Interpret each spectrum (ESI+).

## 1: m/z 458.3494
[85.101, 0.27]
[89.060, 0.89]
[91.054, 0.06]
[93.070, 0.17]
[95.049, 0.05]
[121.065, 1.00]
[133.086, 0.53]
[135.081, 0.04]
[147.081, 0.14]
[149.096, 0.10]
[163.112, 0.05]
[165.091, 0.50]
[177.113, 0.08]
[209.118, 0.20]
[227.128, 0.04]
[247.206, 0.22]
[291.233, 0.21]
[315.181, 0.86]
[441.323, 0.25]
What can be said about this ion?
[M+NH4]+ of C25H44O6; a weak lead is CCCCCCCCCc1ccc(OCCOCCOCCOCCOCCO)cc1 or something close to it. Class: Benzene and substituted derivatives. (p = 0.51). Eluted at 386 s.
Fragment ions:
85.101 C6H13+
91.054 C7H7+
93.070 C7H9+
95.049 C6H7O+
121.065 C8H9O+
147.081 C10H11O+
149.096 C10H13O+
163.112 C11H15O+
165.091 C10H13O2+
209.118 C12H17O3+
227.128 C12H19O4+
247.206 C17H27O+
315.181 C16H27O6+
441.323 C25H45O6+ loss of NH3
Possible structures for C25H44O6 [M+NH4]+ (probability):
CCCCCCC(C)(C)c1ccc(OCCOCCOCCOCCOCCO)cc1 28%
CCCCCCCCCc1ccc(OCCOCCOCCOCCOCCO)cc1 14%
not listed 58%

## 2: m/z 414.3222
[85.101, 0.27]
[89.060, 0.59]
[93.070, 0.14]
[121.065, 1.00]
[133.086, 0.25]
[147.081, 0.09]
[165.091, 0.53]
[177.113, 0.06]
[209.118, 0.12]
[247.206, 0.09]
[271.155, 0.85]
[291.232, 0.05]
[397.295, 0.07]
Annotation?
Ion C23H44NO5+, likely [M+NH4]+ of C23H40O5; structure open. (p = 1.00). Eluted at 387 s.
Fragment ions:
85.101 C6H13+
93.070 C7H9+
121.065 C8H9O+
147.081 C10H11O+
165.091 C10H13O2+
209.118 C12H17O3+
271.155 C14H23O5+
397.295 C23H41O5+ loss of NH3
Possible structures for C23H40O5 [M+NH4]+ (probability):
CCCCCCC(C)(C)c1ccc(OCCOCCOCCOCCO)cc1 30%
not listed 70%

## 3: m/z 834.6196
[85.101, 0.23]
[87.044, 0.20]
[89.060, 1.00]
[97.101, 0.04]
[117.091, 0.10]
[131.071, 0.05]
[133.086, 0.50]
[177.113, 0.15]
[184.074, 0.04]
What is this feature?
[M+NH4]+ of C41H84O15; a weak lead is CCCCCCCCCCCCCOCCOCCOCCOCCOCCOCCOCCOCCOCCOCCOCCOCCOCCOCCO or something close to it. Class: Organooxygen compounds. (p = 0.51). Eluted at 383 s.
Fragment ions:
85.101 C6H13+
87.044 C4H7O2+
89.060 C4H9O2+
97.101 C7H13+
117.091 C6H13O2+
131.071 C6H11O3+
133.086 C6H13O3+
177.113 C8H17O4+
Possible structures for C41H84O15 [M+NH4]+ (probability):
CCCCCCCCCCCCCOCCOCCOCCOCCOCCOCCOCCOCCOCCOCCOCCOCCOCCOCCO 37%
CC(C)CCCCCCCCCCOCCOCCOCCOCCOCCOCCOCCOCCOCCOCCOCCOCCOCCOCCO 5%
not listed 58%

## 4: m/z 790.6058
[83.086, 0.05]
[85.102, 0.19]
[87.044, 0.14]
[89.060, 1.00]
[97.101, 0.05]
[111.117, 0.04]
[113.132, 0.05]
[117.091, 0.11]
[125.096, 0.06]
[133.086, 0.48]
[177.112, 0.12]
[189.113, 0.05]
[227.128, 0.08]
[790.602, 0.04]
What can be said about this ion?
Low-mass fragments fit 97.101 C7H13+, 89.060 C4H9O2+, 87.044 C4H7O2+, 85.102 C6H13+. Commonly read as 89.060 (polyethylene glycol unit), though other structures fit. Eluted at 393 s.

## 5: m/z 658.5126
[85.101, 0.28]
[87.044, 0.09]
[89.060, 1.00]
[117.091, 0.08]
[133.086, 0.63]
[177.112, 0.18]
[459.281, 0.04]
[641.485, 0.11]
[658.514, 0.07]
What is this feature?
[M+NH4]+ of C33H68O11; a weak lead is C13-Alcohol-10-ethoxylate, CCCCCCCCCCCCCOCCOCCOCCOCCOCCOCCOCCOCCOCCOCCO or something close to it. Class: Organooxygen compounds. (p = 0.52). Eluted at 389 s.
Fragment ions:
85.101 C6H13+
87.044 C4H7O2+
89.060 C4H9O2+
117.091 C6H13O2+
133.086 C6H13O3+
177.112 C8H17O4+
459.281 C20H43O11+
641.485 C33H69O11+ loss of NH3
658.514 C33H72NO11+ (precursor)
Possible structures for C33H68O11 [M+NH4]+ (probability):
C13-Alcohol-10-ethoxylate, CCCCCCCCCCCCCOCCOCCOCCOCCOCCOCCOCCOCCOCCOCCO 41%
CC(C)CCCCCCCCCCOCCOCCOCCOCCOCCOCCOCCOCCOCCOCCO 5%
not listed 54%

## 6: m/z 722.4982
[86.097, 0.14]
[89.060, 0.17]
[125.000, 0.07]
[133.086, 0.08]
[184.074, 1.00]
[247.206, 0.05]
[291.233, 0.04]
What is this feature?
Ranked ion formulas (unconfirmed): C37H73NO10P+ (score 0.75, explains 96%). Assuming C37H73NO10P+: main product ions: 291.233 C19H31O2+, 247.206 C17H27O+, 184.074 C5H15NO4P+, 125.000 C2H6O4P+, 86.097 C5H12N+. Eluted at 382 s.

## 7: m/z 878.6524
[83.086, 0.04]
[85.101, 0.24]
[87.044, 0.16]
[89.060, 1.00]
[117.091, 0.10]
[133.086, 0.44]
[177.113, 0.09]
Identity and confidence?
Low-mass fragments fit 117.091 C6H13O2+, 89.060 C4H9O2+, 87.044 C4H7O2+, 85.101 C6H13+. Commonly read as 89.060 (polyethylene glycol unit), though other structures fit. Eluted at 384 s.

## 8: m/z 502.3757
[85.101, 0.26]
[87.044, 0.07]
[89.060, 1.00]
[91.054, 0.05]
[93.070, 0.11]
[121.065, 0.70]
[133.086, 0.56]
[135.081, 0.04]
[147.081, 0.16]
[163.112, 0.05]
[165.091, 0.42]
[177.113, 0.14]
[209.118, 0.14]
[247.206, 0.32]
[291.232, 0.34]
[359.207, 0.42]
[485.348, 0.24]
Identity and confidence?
[M+NH4]+ of C27H48O7; a weak lead is CCCCCCCCCc1ccc(OCCOCCOCCOCCOCCOCCO)cc1 or something close to it. (p = 0.51). Eluted at 385 s.
Fragment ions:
85.101 C6H13+
87.044 C4H7O2+
91.054 C7H7+
93.070 C7H9+
121.065 C8H9O+
147.081 C10H11O+
163.112 C11H15O+
165.091 C10H13O2+
209.118 C12H17O3+
247.206 C17H27O+
359.207 C18H31O7+
485.348 C27H49O7+ loss of NH3
Possible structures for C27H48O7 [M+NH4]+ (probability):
CCCCCCC(C)(C)c1ccc(OCCOCCOCCOCCOCCOCCO)cc1 21%
CCCCCCCCCc1ccc(OCCOCCOCCOCCOCCOCCO)cc1 14%
not listed 65%

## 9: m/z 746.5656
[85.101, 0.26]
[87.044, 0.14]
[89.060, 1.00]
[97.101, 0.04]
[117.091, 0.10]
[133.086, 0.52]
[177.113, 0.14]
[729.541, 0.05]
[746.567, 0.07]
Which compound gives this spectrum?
[M+NH4]+ of C37H76O13; a weak lead is CCCCCCCCCCCCCOCCOCCOCCOCCOCCOCCOCCOCCOCCOCCOCCOCCO or something close to it. (p = 0.51). Eluted at 389 s.
Fragment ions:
85.101 C6H13+
87.044 C4H7O2+
89.060 C4H9O2+
97.101 C7H13+
117.091 C6H13O2+
133.086 C6H13O3+
177.113 C8H17O4+
729.541 C37H77O13+ loss of NH3
746.567 C37H80NO13+ (precursor)
Possible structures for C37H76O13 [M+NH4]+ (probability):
CCCCCCCCCCCCCOCCOCCOCCOCCOCCOCCOCCOCCOCCOCCOCCOCCO 37%
CC(C)CCCCCCCCCCOCCOCCOCCOCCOCCOCCOCCOCCOCCOCCOCCOCCO 4%
not listed 59%

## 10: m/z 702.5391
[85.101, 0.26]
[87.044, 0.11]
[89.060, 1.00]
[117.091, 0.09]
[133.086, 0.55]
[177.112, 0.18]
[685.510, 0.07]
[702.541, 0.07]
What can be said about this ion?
Ion C35H76NO12+, likely [M+NH4]+ of C35H72O12; structure open. Class: Organooxygen compounds. (p = 0.80). Eluted at 392 s.
Fragment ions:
85.101 C6H13+
87.044 C4H7O2+
89.060 C4H9O2+
117.091 C6H13O2+
133.086 C6H13O3+
177.112 C8H17O4+
685.510 C35H73O12+ loss of NH3
702.541 C35H76NO12+ (precursor)
Possible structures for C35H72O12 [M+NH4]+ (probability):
CCCCCCCCCCCCCOCCOCCOCCOCCOCCOCCOCCOCCOCCOCCOCCO 47%
CC(C)CCCCCCCCCCOCCOCCOCCOCCOCCOCCOCCOCCOCCOCCOCCO 4%
not listed 49%

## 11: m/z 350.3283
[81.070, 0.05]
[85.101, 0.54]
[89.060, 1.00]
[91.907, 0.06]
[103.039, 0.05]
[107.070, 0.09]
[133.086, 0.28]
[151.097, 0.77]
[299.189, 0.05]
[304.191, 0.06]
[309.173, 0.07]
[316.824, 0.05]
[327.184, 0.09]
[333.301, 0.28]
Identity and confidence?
[M+NH4]+ of C19H40O4; a weak lead is 2-[2-(2-tridecoxyethoxy)ethoxy]ethanol, CCCCCCCCCCCCCOCCOCCOCCO or something close to it. Class: Organooxygen compounds. (p = 0.56). Eluted at 397 s.
Fragment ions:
81.070 C6H9+
85.101 C6H13+
103.039 C4H7O3+
107.070 C4H11O3+
151.097 C6H15O4+
333.301 C19H41O4+ loss of NH3
Possible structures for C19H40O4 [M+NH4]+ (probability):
2-[2-(2-tridecoxyethoxy)ethoxy]ethanol, CCCCCCCCCCCCCOCCOCCOCCO 56%
not listed 44%

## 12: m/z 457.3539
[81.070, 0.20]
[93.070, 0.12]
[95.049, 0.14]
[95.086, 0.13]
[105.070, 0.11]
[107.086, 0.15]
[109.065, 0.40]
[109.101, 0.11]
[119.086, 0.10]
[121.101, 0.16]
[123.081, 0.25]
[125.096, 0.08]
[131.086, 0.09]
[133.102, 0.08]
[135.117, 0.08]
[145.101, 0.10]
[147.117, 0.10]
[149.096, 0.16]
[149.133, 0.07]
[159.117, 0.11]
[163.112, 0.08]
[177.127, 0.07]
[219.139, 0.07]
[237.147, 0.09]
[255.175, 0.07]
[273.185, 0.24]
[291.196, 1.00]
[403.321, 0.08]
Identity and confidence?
Low-mass fragments fit 159.117 C12H15+, 149.133 C11H17+, 149.096 C10H13O+, 147.117 C11H15+, 145.101 C11H13+, 135.117 C10H15+, 133.102 C10H13+, 131.086 C10H11+, 119.086 C9H11+, 109.101 C8H13+, 107.086 C8H11+, 105.070 C8H9+, 95.086 C7H11+, 95.049 C6H7O+, 93.070 C7H9+, 81.070 C6H9+. Ranked ion formulas (unconfirmed): C26H49O6+ (score 0.29, explains 78%); C27H45N4O2+ (score 0.15, explains 100%). Eluted at 391 s.

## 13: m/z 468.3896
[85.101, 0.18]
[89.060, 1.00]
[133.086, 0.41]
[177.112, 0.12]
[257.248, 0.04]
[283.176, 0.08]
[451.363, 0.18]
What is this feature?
Ion C24H54NO7+, likely [M+NH4]+ of C24H50O7; structure open. Class: Organooxygen compounds. (p = 0.81). Eluted at 396 s.
Fragment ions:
85.101 C6H13+
257.248 C16H33O2+
283.176 C12H27O7+
451.363 C24H51O7+ loss of NH3
Possible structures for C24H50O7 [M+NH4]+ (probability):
Hexaethylene glycol monododecyl ether, CCCCCCCCCCCCOCCOCCOCCOCCOCCOCCO 38%
CCCCCCCCCCC(C)OCCOCCOCCOCCOCCOCCO (in silico) 5%
not listed 57%

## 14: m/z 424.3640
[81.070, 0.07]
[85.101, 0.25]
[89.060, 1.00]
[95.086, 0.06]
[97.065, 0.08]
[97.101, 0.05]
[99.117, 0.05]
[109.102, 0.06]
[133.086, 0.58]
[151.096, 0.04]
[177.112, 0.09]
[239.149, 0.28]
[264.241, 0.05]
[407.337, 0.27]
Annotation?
[M+NH4]+ of C22H46O6; probably Laureth-5, CCCCCCCCCCCCOCCOCCOCCOCCOCCO or a near isomer. Class: Organooxygen compounds. (p = 0.80). Eluted at 383 s.
Fragment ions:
81.070 C6H9+
85.101 C6H13+
95.086 C7H11+
97.065 C6H9O+
97.101 C7H13+
99.117 C7H15+
109.102 C8H13+
151.096 C6H15O4+
239.149 C10H23O6+
407.337 C22H47O6+ loss of NH3
Possible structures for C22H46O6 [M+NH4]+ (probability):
Laureth-5, CCCCCCCCCCCCOCCOCCOCCOCCOCCO 80%
not listed 20%

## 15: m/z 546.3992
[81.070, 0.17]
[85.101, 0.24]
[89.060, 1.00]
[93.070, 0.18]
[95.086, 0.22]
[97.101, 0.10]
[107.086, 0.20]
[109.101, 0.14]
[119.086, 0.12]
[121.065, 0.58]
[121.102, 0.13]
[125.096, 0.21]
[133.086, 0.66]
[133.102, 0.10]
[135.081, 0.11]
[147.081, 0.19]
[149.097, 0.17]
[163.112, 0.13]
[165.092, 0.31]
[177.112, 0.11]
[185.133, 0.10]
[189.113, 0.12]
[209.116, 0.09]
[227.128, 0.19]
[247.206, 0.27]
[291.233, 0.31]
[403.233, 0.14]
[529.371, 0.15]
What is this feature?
[M+NH4]+ of C29H52O8; a weak lead is CCCCCCCCCc1ccc(OCCOCCOCCOCCOCCOCCOCCO)cc1 or something close to it. (p = 0.52). Eluted at 390 s.
Fragment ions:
81.070 C6H9+
85.101 C6H13+
93.070 C7H9+
95.086 C7H11+
97.101 C7H13+
107.086 C8H11+
109.101 C8H13+
119.086 C9H11+
121.065 C8H9O+
133.102 C10H13+
147.081 C10H11O+
149.097 C10H13O+
163.112 C11H15O+
165.092 C10H13O2+
185.133 C14H17+
189.113 C9H17O4+
227.128 C12H19O4+
247.206 C17H27O+
291.233 C19H31O2+
403.233 C20H35O8+
Possible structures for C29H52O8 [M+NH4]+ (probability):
CCCCCCCCCc1ccc(OCCOCCOCCOCCOCCOCCOCCO)cc1 23%
CCCCCCC(C)(C)c1ccc(OCCOCCOCCOCCOCCOCCOCCO)cc1 11%
CCCCCCCCCc1ccccc1OCCOCCOCCOCCOCCOCCOCCO 5%
CCC(C)CCC(CC)c1ccc(OCCOCCOCCOCCOCCOCCOCCO)cc1 4%
not listed 57%

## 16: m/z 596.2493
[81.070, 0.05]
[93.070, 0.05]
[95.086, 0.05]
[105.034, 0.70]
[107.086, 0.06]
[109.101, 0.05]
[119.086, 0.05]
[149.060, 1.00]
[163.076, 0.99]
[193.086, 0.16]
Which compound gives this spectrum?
Ion C32H38NO10+, likely [M+NH4]+ of C32H34O10; structure open. (p = 0.86). Eluted at 392 s.
Fragment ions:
81.070 C6H9+
93.070 C7H9+
95.086 C7H11+
105.034 C7H5O+
107.086 C8H11+
109.101 C8H13+
119.086 C9H11+
149.060 C9H9O2+
163.076 C10H11O2+
193.086 C11H13O3+

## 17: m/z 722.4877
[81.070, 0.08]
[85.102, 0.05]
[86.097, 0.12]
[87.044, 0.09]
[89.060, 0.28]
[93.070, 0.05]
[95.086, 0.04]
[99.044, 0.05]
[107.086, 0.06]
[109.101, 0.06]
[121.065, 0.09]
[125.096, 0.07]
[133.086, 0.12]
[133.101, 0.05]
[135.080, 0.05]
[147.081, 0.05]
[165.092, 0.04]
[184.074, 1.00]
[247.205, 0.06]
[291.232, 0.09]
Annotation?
Low-mass fragments fit 133.086 C6H13O3+, 121.065 C8H9O+, 109.101 C8H13+, 107.086 C8H11+, 89.060 C4H9O2+, 87.044 C4H7O2+, 86.097 C5H12N+, 81.070 C6H9+. Commonly read as 89.060 (polyethylene glycol unit), though other structures fit. Eluted at 383 s.

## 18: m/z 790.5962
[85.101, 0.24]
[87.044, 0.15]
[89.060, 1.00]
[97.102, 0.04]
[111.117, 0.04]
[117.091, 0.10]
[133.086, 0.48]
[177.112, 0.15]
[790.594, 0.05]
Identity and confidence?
Ion C39H84NO14+, likely [M+NH4]+ of C39H80O14; structure open. (p = 0.84). Eluted at 391 s.
Fragment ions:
85.101 C6H13+
87.044 C4H7O2+
89.060 C4H9O2+
97.102 C7H13+
111.117 C8H15+
117.091 C6H13O2+
133.086 C6H13O3+
177.112 C8H17O4+
790.594 C39H84NO14+ (precursor)
Possible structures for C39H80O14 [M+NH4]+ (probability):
CCCCCCCCCCCCCOCCOCCOCCOCCOCCOCCOCCOCCOCCOCCOCCOCCOCCO 45%
CC(C)CCCCCCCCCCOCCOCCOCCOCCOCCOCCOCCOCCOCCOCCOCCOCCOCCO 5%
not listed 50%

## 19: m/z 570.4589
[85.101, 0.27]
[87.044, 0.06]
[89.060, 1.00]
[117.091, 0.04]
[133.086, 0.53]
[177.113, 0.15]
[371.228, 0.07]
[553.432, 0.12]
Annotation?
Ion C29H64NO9+, likely [M+NH4]+ of C29H60O9; structure open. Class: Organooxygen compounds. (p = 0.98). Eluted at 395 s.
Fragment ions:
85.101 C6H13+
87.044 C4H7O2+
89.060 C4H9O2+
117.091 C6H13O2+
133.086 C6H13O3+
177.113 C8H17O4+
371.228 C16H35O9+
553.432 C29H61O9+ loss of NH3
Possible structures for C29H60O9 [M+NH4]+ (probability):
CCCCCCCCCCCCCOCCOCCOCCOCCOCCOCCOCCOCCO 24%
CCCCCCCCCCCCOCCOCCOCCOCCOCCOCCOCCOCCOC 4%
CC(C)CCCCCCCCCCOCCOCCOCCOCCOCCOCCOCCOCCO 3%
not listed 69%

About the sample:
Source given for the study: Homo sapiens
MS platform: Q Exactive
Study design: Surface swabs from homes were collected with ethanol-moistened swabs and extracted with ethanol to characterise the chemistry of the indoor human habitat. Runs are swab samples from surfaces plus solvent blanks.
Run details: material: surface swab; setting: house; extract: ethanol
Project: Homechem LCMS data
